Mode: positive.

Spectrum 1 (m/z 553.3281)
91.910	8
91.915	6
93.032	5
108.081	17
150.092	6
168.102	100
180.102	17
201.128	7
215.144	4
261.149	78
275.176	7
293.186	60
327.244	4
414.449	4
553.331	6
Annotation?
Small ions: 150.092 C9H12NO+, 108.081 C7H10N+. Ranked ion formulas (unconfirmed): C32H45N2O6+ 0.17. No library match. RT = 5.2 min

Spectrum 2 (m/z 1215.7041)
148.073	16	C7H11NNaO+
202.084	77
315.168	100
316.172	6
327.168	19
619.348	9
Best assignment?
Tentative composition C66H96N8NaO12+. Class: Tetrapyrroles and derivatives. RT = 5.2 min.
Ranked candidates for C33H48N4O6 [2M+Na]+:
Stercobilinogen, CCC1C(=O)NC(Cc2[nH]c(Cc3[nH]c(CC4NC(=O)C(C)C4CC)c(C)c3CCC(=O)O)c(CCC(=O)O)c2C)C1C 0.30
not listed 0.70

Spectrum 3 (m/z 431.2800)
69.070	1	C5H9+
91.912	2
95.086	2	C7H11+
105.071	1	C8H9+
107.086	1	C8H11+
109.102	2	C8H13+
119.086	2	C9H11+
121.101	2	C9H13+
123.116	1	C9H15+
133.101	1	C10H13+
145.102	3	C11H13+
159.117	2	C12H15+
205.124	1
377.283	1
413.269	14	C26H37O4+ loss of H2O
413.311	3
431.281	100	C26H39O5+ precursor
Which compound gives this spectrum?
Tentative composition C26H39O5+. RT = 5.1 min

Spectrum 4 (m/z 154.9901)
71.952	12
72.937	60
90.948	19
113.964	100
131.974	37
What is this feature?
Reads as inorganic or metal-containing ion. RT = 5.1 min

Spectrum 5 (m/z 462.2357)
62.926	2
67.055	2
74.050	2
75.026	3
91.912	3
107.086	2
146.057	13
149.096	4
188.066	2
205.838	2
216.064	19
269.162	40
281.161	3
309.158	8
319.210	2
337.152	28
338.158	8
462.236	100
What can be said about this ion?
Small ions: 149.096 C10H13O+, 107.086 C8H11+. No confident formula. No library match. RT = 5.1 min

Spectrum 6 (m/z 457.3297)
81.070	23	C6H9+
95.086	7	C7H11+
107.086	21	C8H11+
109.101	27	C8H13+
111.080	5	C7H11O+
119.086	8	C9H11+
121.101	10	C9H13+
123.117	6	C9H15+
133.101	6	C10H13+
145.101	9	C11H13+
149.096	8	C10H13O+
149.132	8	C11H17+
157.101	7	C12H13+
159.117	8	C12H15+
175.150	6
202.861	5
269.228	6
375.156	11
388.154	6
406.163	7
415.293	5
457.331	100	C29H45O4+ precursor
What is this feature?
Ion formula C29H45O4+; adduct and structure open. A better scan would help confirm this. RT = 5.2 min

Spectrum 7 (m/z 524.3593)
85.964	4
107.085	5	C8H11+
140.872	5
145.102	11	C11H13+
159.118	9
220.813	6
453.299	100	C29H41O4+ loss of H9NO3
454.303	25
471.311	22	C29H43O5+ loss of 2 H2O + NH3
Which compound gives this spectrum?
Ion C29H50NO7+, likely [M+NH4]+ of C29H46O7; structure open. Class: Steroids and steroid derivatives. RT = 5.2 min.
Ranked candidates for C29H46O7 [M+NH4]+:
CC(CCC(=O)OC1CCCOC1=O)C1CCC2C3C(O)CC4CC(O)CCC4(C)C3CC(O)C12C (in silico) 0.07
COC(=O)CCC(C)C1CCC2C3C(O)CC4CC(O)C(C(C)=O)C(C(C)=O)C4(C)C3CC(O)C12C 0.04
CC(CCC(=O)OC1CCOC(=O)C1)C1CCC2C3C(O)CC4CC(O)CCC4(C)C3CC(O)C12C (in silico) 0.03
not listed 0.86

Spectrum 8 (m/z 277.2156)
67.055	14	C5H7+
81.070	18	C6H9+ loss of C12H20O2
83.086	14	C6H11+ loss of C12H18O2
91.055	13	C7H7+ loss of C11H22O2
93.070	38	C7H9+ loss of C11H20O2
95.086	30	C7H11+ loss of C11H18O2
105.071	15	C8H9+ loss of C10H20O2
107.086	37	C8H11+ loss of C10H18O2
109.102	15	C8H13+ loss of C10H16O2
119.086	11	C9H11+ loss of C9H18O2
121.101	40	C9H13+ loss of C9H16O2
123.081	12	C8H11O+ loss of C10H18O
133.102	11	C10H13+ loss of C8H16O2
135.117	27	C10H15+ loss of C8H14O2
147.117	13	C11H15+ loss of C7H14O2
149.133	16	C11H17+ loss of C7H12O2
171.048	11
215.121	37
224.126	43
233.130	58
259.205	16	C18H27O+ loss of H2O
277.217	100	C18H29O2+ precursor
Best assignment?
Ion formula C18H29O2+; adduct and structure open. Class: Fatty Acyls. RT = 5.3 min

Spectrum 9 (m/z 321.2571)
81.070	7	C6H9+
93.070	4	C7H9+
95.086	8	C7H11+
105.070	8	C8H9+
107.085	5	C8H11+
109.101	5	C8H13+
121.101	5	C9H13+
131.086	5	C10H11+ loss of C14H22
133.101	4	C10H13+ loss of C14H20
145.101	7	C11H13+ loss of C13H20
149.133	6	C11H17+ loss of C13H16
159.117	14	C12H15+ loss of C12H18
161.133	4	C12H17+ loss of C12H16
173.133	7	C13H17+ loss of C11H16
197.133	4	C15H17+ loss of C9H16
211.148	10	C16H19+ loss of C8H14
225.164	7	C17H21+ loss of C7H12
239.180	4	C18H23+ loss of C6H10
251.180	4	C19H23+ loss of C5H10
265.195	9	C20H25+ loss of C4H8
279.211	6	C21H27+ loss of C3H6
321.258	100	C24H33+ precursor
What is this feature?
Tentative composition C24H33+. A better scan would help confirm this. RT = 5.1 min.
Ranked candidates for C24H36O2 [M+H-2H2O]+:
CC12CCC(O)CC1=CC(O)C1C2CCC2(C)C(C3=CCCC3)CCC12 0.26
CC#CC(C)(O)C1CCC2C3CC=C4CC(O)CCC4(C)C3CCC21C 0.05
CC12CCC(C3=CCCC3)CC1=CC(O)C1C2CCC2(C)C(O)CCC12 0.05
C=CCC1(O)CC2C3CC=C4CC(O)CCC4(C)C3CCC2(C)C1=CC 0.03
not listed 0.61

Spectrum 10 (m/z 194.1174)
58.066	20	C3H8N+ loss of C8H8O2
71.952	17
111.968	4
112.979	6
130.989	8
133.101	3	C10H13+ loss of CH3NO2
135.044	59	C8H7O2+ loss of C3H9N
135.117	4	C10H15+ loss of CHNO2
194.118	100	C11H16NO2+ precursor
What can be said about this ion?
Ion C11H16NO2+, likely [M]+ of C11H16NO2; structure open. RT = 5.2 min.
Ranked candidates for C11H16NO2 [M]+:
(4-carboxyphenyl)methyl-trimethylazanium, C[N+](C)(C)Cc1ccc(C(=O)O)cc1 0.48
(3-carboxyphenyl)methyl-trimethylazanium, C[N+](C)(C)Cc1cccc(C(=O)O)c1 0.03
not listed 0.49

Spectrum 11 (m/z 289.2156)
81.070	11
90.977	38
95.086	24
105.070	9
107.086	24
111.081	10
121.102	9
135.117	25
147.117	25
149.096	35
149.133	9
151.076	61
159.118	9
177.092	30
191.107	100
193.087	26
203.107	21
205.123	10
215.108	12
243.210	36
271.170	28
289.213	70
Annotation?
Losses from the precursor: CH2O2 to 243.210. Small ions: 159.118 C12H15+, 149.133 C11H17+, 149.096 C10H13O+, 147.117 C11H15+, 135.117 C10H15+, 121.102 C9H13+, 111.081 C7H11O+, 107.086 C8H11+, 105.070 C8H9+, 95.086 C7H11+, 81.070 C6H9+. No confident formula. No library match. RT = 5.3 min

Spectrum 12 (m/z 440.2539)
136.112	30	C9H14N+
149.097	6	C10H13O+
152.071	16	C8H10NO2+
194.081	14	C10H12NO3+
269.164	12	C17H21N2O+ loss of C8H13NO3
287.175	61	C17H23N2O2+ loss of C8H11NO2
288.179	6
315.170	100	C18H23N2O3+ loss of C7H11NO
316.172	9
What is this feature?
Tentative composition C25H34N3O4+. The call may need more than this one scan. RT = 5.1 min

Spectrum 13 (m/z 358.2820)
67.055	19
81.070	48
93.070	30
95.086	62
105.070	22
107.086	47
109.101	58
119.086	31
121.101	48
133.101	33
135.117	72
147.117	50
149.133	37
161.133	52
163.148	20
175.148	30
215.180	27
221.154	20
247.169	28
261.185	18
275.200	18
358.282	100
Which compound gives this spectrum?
Small ions: 163.148 C12H19+, 161.133 C12H17+, 149.133 C11H17+, 147.117 C11H15+, 135.117 C10H15+, 133.101 C10H13+, 121.101 C9H13+, 119.086 C9H11+, 109.101 C8H13+, 107.086 C8H11+, 105.070 C8H9+, 95.086 C7H11+, 93.070 C7H9+, 81.070 C6H9+, 67.055 C5H7+. No confident formula. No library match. RT = 5.2 min

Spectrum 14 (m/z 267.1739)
81.070	3	C6H9+ loss of C13H14O
95.085	3	C7H11+ loss of C12H12O
133.102	2	C10H13+ loss of C9H10O
173.096	2	C12H13O+ loss of C7H10
183.080	3	C13H11O+ loss of C6H12
197.094	2
215.119	3
224.122	25
225.128	37	C16H17O+ loss of C3H6
226.130	4
226.751	2
238.135	5	C17H18O+•
252.150	3
267.174	100	C19H23O+ precursor
What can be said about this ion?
Tentative composition C19H23O+. A better scan would help confirm this. RT = 5.3 min.
Ranked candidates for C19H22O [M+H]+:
4-benzylidene-2,6-di(propan-2-yl)cyclohexa-2,5-dien-1-one, CC(C)C1=CC(=Cc2ccccc2)C=C(C(C)C)C1=O 0.07
CCCc1cccc2c1CC(=O)CC21CC2=CCC1C2 0.05
CC(C)c1ccc2c(c1)C1(CC(=O)C2)CC2=CCC1C2 0.04
CCCc1ccc2c(c1)C1(CC(=O)C2)CC2=CCC1C2 0.03
CC(C)c1ccc2c(c1)CC(=O)CC21CC2=CCC1C2 0.03
not listed 0.78

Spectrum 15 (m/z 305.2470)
55.055	4	C4H7+
79.055	5	C6H7+
81.070	7	C6H9+
90.977	7
95.086	19	C7H11+
107.086	9	C8H11+ loss of C12H22O2
109.101	17	C8H13+ loss of C12H20O2
121.101	23	C9H13+ loss of C11H20O2
123.117	9	C9H15+ loss of C11H18O2
133.101	18	C10H13+ loss of C10H20O2
135.117	24	C10H15+ loss of C10H18O2
147.117	7	C11H15+ loss of C9H18O2
149.133	19	C11H17+ loss of C9H16O2
159.117	9	C12H15+ loss of C8H18O2
161.133	8	C12H17+ loss of C8H16O2
169.149	5
179.144	5
180.102	100
241.194	5
275.236	7	C19H31O+ loss of CH2O
287.202	8
305.243	43
What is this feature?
Ion formula C20H33O2+; adduct and structure open. RT = 5.0 min.
Ranked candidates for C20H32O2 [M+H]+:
Methandriol, CC12CCC(O)CC1=CCC1C2CCC2(C)C1CCC2(C)O 0.12
CC12CCCC1C1CCC3CC(C(=O)O)CCC3(C)C1CC2 0.04
CC12CCCC1C1CCC3CC(OC=O)CCC3(C)C1CC2 0.04
not listed 0.80

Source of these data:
Sample origin: Rattus norvegicus
Mass spectrometer: Q Exactive
Study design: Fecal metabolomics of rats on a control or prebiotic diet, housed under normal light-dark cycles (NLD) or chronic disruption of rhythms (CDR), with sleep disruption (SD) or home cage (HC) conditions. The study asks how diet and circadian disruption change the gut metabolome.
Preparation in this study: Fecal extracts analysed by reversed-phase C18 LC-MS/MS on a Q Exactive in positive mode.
Treatment: prebiotic diet
Material: feces
Setting: normal light-dark cycle
Study: ONR Primary - Rat - fecal
